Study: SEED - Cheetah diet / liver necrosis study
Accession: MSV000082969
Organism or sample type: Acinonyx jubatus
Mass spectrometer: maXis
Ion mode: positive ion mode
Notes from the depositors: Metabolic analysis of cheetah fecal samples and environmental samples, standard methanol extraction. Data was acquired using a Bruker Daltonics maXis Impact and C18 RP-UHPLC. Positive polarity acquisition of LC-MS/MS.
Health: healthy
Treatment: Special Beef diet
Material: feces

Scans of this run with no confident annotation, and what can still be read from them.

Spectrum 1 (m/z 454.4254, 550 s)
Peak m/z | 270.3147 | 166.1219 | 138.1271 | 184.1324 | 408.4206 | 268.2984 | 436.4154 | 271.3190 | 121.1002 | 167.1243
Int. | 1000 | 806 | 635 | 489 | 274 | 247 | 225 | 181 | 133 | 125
ion | C18H40N+ (C10H16O3 lost) | C10H16NO+ | C9H16N+ | C10H18NO2+ | C27H54NO+ (CH2O2 lost) | C18H38N+ (C10H18O3 lost) | C28H54NO2+ (H2O lost) | - | C9H13+ | -
ID: [M+H]+ of C28H55NO3; a weak lead is 10-(octadecylamino)-10-oxodecanoic acid, CCCCCCCCCCCCCCCCCCNC(=O)CCCCCCCCC(=O)O or something close to it. Class: Fatty Acyls. Confidence 0.69.
Structure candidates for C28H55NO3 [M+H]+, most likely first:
- 10-(octadecylamino)-10-oxodecanoic acid, CCCCCCCCCCCCCCCCCCNC(=O)CCCCCCCCC(=O)O: 0.69
- something else: 0.31

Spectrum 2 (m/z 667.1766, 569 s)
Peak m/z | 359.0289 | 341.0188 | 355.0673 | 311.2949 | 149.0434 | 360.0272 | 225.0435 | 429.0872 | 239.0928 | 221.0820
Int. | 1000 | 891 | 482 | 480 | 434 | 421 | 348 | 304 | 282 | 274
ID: Reads as siloxane background ion. Confidence 0.95.

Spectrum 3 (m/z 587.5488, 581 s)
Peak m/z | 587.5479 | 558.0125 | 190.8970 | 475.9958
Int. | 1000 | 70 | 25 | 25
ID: Composition C36H72N2NaO2+; not identified further. This ion alone may not settle the call.

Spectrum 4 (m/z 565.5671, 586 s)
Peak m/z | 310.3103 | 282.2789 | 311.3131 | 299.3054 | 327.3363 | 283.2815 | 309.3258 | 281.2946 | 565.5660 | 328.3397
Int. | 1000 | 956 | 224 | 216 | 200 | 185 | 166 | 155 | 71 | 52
ion | C20H40NO+ | C18H36NO+ | - | C18H39N2O+ | C20H43N2O+ | - | C20H41N2+ | C18H37N2+ | precursor | -
ID: [M+H]+ of C36H72N2O2; probably N-[2-(hexadecanoylamino)ethyl]octadecanamide, CCCCCCCCCCCCCCCCCC(=O)NCCNC(=O)CCCCCCCCCCCCCCC or a near isomer. Confidence 0.73.
Structure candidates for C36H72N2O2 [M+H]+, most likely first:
- N-[2-(hexadecanoylamino)ethyl]octadecanamide, CCCCCCCCCCCCCCCCCC(=O)NCCNC(=O)CCCCCCCCCCCCCCC: 0.73
- something else: 0.27

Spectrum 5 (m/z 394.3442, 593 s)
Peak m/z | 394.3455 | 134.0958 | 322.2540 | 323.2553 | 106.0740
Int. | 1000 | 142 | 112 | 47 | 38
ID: Composition C28H44N+; not identified further. This scan alone may not settle the call.

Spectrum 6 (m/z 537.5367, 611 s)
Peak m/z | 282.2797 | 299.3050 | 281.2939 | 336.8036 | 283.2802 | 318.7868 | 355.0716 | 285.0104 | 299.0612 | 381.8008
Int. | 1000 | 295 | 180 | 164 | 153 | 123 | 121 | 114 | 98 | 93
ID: Composition C34H69N2O2+; not identified further.

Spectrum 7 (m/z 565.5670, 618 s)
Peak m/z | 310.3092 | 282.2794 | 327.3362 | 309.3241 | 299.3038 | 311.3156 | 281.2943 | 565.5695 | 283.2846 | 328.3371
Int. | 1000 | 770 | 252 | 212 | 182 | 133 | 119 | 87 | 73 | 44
ion | C20H40NO+ | C18H36NO+ | C20H43N2O+ | C20H41N2+ | C18H39N2O+ | - | C18H37N2+ | precursor | - | -
ID: [M+H]+ of C36H72N2O2; probably N-[2-(hexadecanoylamino)ethyl]octadecanamide, CCCCCCCCCCCCCCCCCC(=O)NCCNC(=O)CCCCCCCCCCCCCCC or a near isomer. Confidence 0.73.
Structure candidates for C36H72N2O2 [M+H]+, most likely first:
- N-[2-(hexadecanoylamino)ethyl]octadecanamide, CCCCCCCCCCCCCCCCCC(=O)NCCNC(=O)CCCCCCCCCCCCCCC: 0.73
- something else: 0.27

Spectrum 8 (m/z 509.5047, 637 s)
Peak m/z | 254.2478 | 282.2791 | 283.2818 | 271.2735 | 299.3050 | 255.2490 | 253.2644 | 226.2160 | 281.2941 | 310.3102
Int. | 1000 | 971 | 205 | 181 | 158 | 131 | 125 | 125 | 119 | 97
ion | C16H32NO+ | C18H36NO+ | - | C16H35N2O+ | C18H39N2O+ | - | - | C14H28NO+ | C18H37N2+ | C20H40NO+ (C12H25NO lost)
ID: [M+H]+ of C32H64N2O2; a weak lead is N-[2-(tetradecanoylamino)ethyl]hexadecanamide, CCCCCCCCCCCCCCCC(=O)NCCNC(=O)CCCCCCCCCCCCC or something close to it. Class: Fatty Acyls. Confidence 0.50.
Structure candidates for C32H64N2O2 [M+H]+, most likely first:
- N-[2-(tetradecanoylamino)ethyl]hexadecanamide, CCCCCCCCCCCCCCCC(=O)NCCNC(=O)CCCCCCCCCCCCC: 0.50
- something else: 0.50

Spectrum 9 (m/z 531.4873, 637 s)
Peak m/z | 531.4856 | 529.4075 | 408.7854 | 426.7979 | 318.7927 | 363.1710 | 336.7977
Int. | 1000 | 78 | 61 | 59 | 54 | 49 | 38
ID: Composition C32H64N2NaO2+; not identified further. This ion alone may not settle the call.

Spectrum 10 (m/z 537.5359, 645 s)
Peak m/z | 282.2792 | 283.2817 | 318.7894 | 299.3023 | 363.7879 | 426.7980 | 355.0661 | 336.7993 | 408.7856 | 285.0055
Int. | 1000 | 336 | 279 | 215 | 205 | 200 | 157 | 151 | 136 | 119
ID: [M+H]+ of C34H68N2O2; probably N-[2-(hexadecanoylamino)ethyl]hexadecanamide, CCCCCCCCCCCCCCCC(=O)NCCNC(=O)CCCCCCCCCCCCCCC or a near isomer. Some main peaks are unassigned, so the spectrum may be mixed.

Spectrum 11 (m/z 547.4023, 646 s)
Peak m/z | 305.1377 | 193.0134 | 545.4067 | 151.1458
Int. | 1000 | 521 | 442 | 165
ion | C17H21O5+ | C9H5O5+ | - | -
ID: Best ion formula, uncertain: C33H55O6+. This scan alone may not settle the call. Confidence 0.68.
Structure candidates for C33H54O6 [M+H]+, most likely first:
- trioctyl benzene-1,2,4-tricarboxylate, CCCCCCCCOC(=O)c1ccc(C(=O)OCCCCCCCC)c(C(=O)OCCCCCCCC)c1: 0.09
- Tris(2-ethylhexyl)trimellitate, CCCCC(CC)COC(=O)c1ccc(C(=O)OCC(CC)CCCC)c(C(=O)OCC(CC)CCCC)c1: 0.09
- tris(6-methylheptyl) benzene-1,2,4-tricarboxylate, CC(C)CCCCCOC(=O)c1ccc(C(=O)OCCCCCC(C)C)c(C(=O)OCCCCCC(C)C)c1: 0.03
- something else: 0.79

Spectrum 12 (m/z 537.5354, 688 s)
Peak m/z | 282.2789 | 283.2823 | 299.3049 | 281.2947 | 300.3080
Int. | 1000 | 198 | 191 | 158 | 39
ion | C18H36NO+ | - | C18H39N2O+ | C18H37N2+ | -
ID: [M+H]+ of C34H68N2O2; a weak lead is N-[2-(hexadecanoylamino)ethyl]hexadecanamide, CCCCCCCCCCCCCCCC(=O)NCCNC(=O)CCCCCCCCCCCCCCC or something close to it. Class: Fatty Acyls. Confidence 0.68.
Structure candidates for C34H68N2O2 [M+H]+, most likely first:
- N-[2-(hexadecanoylamino)ethyl]hexadecanamide, CCCCCCCCCCCCCCCC(=O)NCCNC(=O)CCCCCCCCCCCCCCC: 0.68
- something else: 0.32

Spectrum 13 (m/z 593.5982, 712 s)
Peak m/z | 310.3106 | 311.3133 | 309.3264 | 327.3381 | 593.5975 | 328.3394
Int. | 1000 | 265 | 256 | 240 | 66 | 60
ion | C20H40NO+ | - | C20H41N2+ | - | precursor | -
ID: [M+H]+ of C38H76N2O2; probably CCCCCCCCCCCCCCCCCC(=O)NCCNC(=O)CCCCCCCCCCCCCCCCC or a near isomer. Class: Fatty Acyls. Confidence 0.75.
Structure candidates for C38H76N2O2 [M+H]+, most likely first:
- CCCCCCCCCCCCCCCCCC(=O)NCCNC(=O)CCCCCCCCCCCCCCCCC: 0.75
- something else: 0.25

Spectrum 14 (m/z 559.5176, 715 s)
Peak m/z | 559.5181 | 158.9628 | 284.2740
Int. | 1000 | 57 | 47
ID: Reads as inorganic or metal-containing ion. This scan alone may not settle the call. Confidence 0.78.

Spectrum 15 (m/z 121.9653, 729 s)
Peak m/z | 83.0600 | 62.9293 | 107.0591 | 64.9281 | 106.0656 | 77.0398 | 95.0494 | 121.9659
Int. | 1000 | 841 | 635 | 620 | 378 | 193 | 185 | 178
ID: Reads as inorganic or metal-containing ion. Confidence 0.80.

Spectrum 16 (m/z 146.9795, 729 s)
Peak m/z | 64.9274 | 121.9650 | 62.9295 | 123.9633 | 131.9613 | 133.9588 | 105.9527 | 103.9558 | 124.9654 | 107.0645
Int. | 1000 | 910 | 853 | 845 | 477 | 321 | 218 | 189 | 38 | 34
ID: Reads as inorganic or metal-containing ion. Confidence 0.80.

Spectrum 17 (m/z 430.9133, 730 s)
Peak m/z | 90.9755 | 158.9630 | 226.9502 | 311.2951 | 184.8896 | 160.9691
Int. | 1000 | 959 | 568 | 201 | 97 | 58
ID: Probably not a sample metabolite as such: salt cluster ion, C6H6O12Na7+. Confidence 0.84.

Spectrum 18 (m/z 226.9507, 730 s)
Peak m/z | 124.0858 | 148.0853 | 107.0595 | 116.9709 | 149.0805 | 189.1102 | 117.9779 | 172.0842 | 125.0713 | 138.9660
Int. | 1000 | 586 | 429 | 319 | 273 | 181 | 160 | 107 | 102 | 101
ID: Reads as inorganic or metal-containing ion. This scan alone may not settle the call. Confidence 0.78.

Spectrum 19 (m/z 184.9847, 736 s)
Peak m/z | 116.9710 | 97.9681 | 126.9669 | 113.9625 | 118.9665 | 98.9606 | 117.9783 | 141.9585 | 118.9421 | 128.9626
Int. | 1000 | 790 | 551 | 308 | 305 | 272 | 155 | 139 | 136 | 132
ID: Reads as inorganic or metal-containing ion. Confidence 0.80.

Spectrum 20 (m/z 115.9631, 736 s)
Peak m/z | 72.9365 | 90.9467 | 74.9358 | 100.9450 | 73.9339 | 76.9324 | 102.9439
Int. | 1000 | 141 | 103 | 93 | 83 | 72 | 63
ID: Reads as inorganic or metal-containing ion. Confidence 0.80.

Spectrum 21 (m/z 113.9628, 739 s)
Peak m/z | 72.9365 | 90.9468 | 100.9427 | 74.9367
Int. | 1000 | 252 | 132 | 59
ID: Reads as inorganic or metal-containing ion. Confidence 0.80.

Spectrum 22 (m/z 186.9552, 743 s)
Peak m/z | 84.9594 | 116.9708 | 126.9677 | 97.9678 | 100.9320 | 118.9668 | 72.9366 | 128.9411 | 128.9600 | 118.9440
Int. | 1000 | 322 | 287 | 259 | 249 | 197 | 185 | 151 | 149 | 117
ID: Reads as inorganic or metal-containing ion. Confidence 0.80.

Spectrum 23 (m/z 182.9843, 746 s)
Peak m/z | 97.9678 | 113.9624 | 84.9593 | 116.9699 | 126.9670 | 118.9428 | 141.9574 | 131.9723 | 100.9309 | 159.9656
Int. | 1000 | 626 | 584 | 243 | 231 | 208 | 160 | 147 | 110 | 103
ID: Reads as inorganic or metal-containing ion. Confidence 0.80.
